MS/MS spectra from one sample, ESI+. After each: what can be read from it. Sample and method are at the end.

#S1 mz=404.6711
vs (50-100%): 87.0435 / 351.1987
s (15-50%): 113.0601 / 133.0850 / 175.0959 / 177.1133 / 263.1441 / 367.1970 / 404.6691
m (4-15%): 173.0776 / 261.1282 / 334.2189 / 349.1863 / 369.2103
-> Small ions: 113.0601 C6H9O2+, 87.0435 C4H7O2+. No formula scored well. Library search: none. Observed at 144 s.

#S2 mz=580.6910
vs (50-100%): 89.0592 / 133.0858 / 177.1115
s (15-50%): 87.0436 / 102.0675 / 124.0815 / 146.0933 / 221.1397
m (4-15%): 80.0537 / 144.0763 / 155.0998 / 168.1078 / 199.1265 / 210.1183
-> Small ions: 89.0592 C4H9O2+, 87.0436 C4H7O2+. No formula scored well. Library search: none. Observed at 260 s.

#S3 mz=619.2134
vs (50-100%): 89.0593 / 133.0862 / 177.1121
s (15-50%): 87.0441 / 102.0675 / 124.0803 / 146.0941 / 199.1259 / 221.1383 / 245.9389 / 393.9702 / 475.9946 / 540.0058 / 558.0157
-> Small ions: 89.0593 C4H9O2+, 87.0441 C4H7O2+. No formula scored well. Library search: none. Observed at 262 s.

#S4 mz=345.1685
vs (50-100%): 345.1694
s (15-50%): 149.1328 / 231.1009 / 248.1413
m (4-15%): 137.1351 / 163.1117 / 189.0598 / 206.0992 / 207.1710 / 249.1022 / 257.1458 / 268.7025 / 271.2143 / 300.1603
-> Best ion formula, uncertain: C20H25O5+. Observed at 320 s.

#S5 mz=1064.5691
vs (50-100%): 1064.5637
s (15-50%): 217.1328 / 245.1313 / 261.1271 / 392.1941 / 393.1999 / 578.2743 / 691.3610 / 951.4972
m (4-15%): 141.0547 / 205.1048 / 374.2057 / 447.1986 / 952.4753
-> Small ions: 141.0547 C7H9O3+. No formula scored well. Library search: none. Observed at 345 s.

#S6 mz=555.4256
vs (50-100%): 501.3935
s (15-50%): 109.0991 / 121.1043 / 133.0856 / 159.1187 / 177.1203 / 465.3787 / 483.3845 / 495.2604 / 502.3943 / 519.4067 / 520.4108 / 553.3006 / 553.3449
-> Precursor loses 3 H2O to 501.3935. No formula scored well. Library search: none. Observed at 347 s.

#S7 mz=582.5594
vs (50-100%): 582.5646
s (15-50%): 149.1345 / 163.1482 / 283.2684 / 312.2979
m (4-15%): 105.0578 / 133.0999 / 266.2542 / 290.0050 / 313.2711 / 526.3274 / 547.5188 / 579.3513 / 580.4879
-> Precursor loses H2O + NH3 to 547.5188. Small ions: 163.1482 C12H19+. No formula scored well. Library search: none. Observed at 575 s.

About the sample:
Organism or sample type: Homo sapiens
Mass spectrometer: maXis
Study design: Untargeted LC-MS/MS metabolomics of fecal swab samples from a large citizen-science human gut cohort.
This injection: material: feces; extract: 90% ethanol, resuspended in 50% methanol
Dataset: AmericanGut3K dataset
